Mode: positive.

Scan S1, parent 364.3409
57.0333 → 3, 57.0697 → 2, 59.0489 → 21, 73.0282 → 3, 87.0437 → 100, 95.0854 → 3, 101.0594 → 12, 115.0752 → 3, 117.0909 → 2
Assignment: [M+NH4]+ of C20H42O4; a weak lead is 2-[2-(2-tetradecoxyethoxy)ethoxy]ethanol, CCCCCCCCCCCCCCOCCOCCOCCO or something close to it. This scan alone may not settle the call. tR 2 s.
Assigned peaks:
59.0489 = C3H7O+
87.0437 = C4H7O2+
101.0594 = C5H9O2+
Chance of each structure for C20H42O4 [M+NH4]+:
2-[2-(2-tetradecoxyethoxy)ethoxy]ethanol, CCCCCCCCCCCCCCOCCOCCOCCO (32%)
other (68%)

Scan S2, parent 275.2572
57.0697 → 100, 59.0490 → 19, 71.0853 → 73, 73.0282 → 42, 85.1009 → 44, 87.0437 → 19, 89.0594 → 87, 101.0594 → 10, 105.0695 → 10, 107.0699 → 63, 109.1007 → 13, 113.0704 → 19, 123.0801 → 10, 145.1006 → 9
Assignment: Likely 2-(2-dodecoxyethoxy)ethanol, CCCCCCCCCCCCOCCOCCO or a close isomer (C16H34O3, [M+H]+). Class: Organooxygen compounds. tR 2 s.
Assigned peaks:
57.0697 = C4H9+
59.0490 = C3H7O+
71.0853 = C5H11+
73.0282 = C3H5O2+
85.1009 = C6H13+
87.0437 = C4H7O2+
101.0594 = C5H9O2+
107.0699 = C4H11O3+
109.1007 = C8H13+
Chance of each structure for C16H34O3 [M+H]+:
2-(2-dodecoxyethoxy)ethanol, CCCCCCCCCCCCOCCOCCO (75%)
other (25%)

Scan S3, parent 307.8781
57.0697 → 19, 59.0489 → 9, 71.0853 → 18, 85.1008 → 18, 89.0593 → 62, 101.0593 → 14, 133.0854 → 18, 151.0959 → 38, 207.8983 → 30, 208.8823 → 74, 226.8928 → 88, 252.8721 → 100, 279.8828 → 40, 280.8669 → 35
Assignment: Losses from the precursor: HCN to 280.8669, CO to 279.8828. Fragments with one fitting formula: 101.0593 C5H9O2+, 89.0593 C4H9O2+, 85.1008 C6H13+, 71.0853 C5H11+, 59.0489 C3H7O+, 57.0697 C4H9+. Possible markers: 89.0593 (polyethylene glycol unit). tR 1 s.

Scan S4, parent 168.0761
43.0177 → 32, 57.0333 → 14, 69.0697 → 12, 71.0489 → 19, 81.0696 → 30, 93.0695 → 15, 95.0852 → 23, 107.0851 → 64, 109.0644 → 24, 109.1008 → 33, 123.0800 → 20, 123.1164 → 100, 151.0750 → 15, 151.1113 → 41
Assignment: Fragments with one fitting formula: 151.0750 C9H11O2+, 123.0800 C8H11O+, 109.0644 C7H9O+, 107.0851 C8H11+, 95.0852 C7H11+, 93.0695 C7H9+, 71.0489 C4H7O+, 69.0697 C5H9+, 57.0333 C3H5O+, 43.0177 C2H3O+. tR 24 s.

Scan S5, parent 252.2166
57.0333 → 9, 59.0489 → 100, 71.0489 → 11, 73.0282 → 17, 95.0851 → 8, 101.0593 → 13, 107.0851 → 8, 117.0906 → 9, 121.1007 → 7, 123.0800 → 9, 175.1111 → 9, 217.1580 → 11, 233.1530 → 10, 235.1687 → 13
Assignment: C12H30NO4+; most likely C12H26O4 as [M+NH4]+. No structure assigned. Class: Organooxygen compounds. tR 1 s.
Assigned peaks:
57.0333 = C3H5O+
59.0489 = C3H7O+
71.0489 = C4H7O+
73.0282 = C3H5O2+
95.0851 = C7H11+
101.0593 = C5H9O2+
107.0851 = C8H11+
117.0906 = C6H13O2+
121.1007 = C9H13+
123.0800 = C8H11O+

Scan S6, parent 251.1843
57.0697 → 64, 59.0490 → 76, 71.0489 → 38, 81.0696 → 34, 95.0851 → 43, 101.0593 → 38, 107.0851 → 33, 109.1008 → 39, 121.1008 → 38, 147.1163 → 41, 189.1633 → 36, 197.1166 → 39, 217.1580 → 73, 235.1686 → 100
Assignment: C12H27O5+; most likely C12H26O5 as [M+H]+. No structure assigned. Class: Organooxygen compounds. This scan alone may not settle the call. tR 19 s.
Assigned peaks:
57.0697 = C4H9+
59.0490 = C3H7O+
71.0489 = C4H7O+
81.0696 = C6H9+
95.0851 = C7H11+
101.0593 = C5H9O2+
107.0851 = C8H11+
109.1008 = C8H13+
121.1008 = C9H13+
147.1163 = C11H15+
Chance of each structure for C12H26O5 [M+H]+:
Tetrapropylene glycol, CC(O)COC(C)COC(C)COC(C)CO (38%)
3-[3-[3-(3-hydroxypropoxy)propoxy]propoxy]propan-1-ol, OCCCOCCCOCCCOCCCO (9%)
CC(O)COC(C)COCC(C)OCC(C)O (5%)
CC(O)COCC(C)OC(C)COCC(C)O (4%)
CCC(O)OC(C)COCC(C)OC(O)CC (3%)
other (41%)

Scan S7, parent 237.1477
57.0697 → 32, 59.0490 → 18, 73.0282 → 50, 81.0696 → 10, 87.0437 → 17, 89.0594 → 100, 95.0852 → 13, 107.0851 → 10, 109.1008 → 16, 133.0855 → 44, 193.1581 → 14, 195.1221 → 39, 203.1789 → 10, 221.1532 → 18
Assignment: C14H21O3+; most likely C14H20O3 as [M+H]+. No structure assigned. tR 21 s.
Assigned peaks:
57.0697 = C4H9+
59.0490 = C3H7O+
73.0282 = C3H5O2+
81.0696 = C6H9+
87.0437 = C4H7O2+
95.0852 = C7H11+
107.0851 = C8H11+
109.1008 = C8H13+
193.1581 = C13H21O+

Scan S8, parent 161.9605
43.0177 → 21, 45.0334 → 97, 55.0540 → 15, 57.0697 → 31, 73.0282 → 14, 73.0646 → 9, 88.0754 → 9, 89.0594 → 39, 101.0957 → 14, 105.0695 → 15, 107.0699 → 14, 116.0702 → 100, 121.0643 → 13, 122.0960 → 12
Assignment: No confident match or formula. tR 1 s.

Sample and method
Source: Archangium primigenium
Instrument: Orbitrap Fusion
Run details: method: Orbitrap Fusion
Title: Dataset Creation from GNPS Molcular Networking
Tags: Archangium
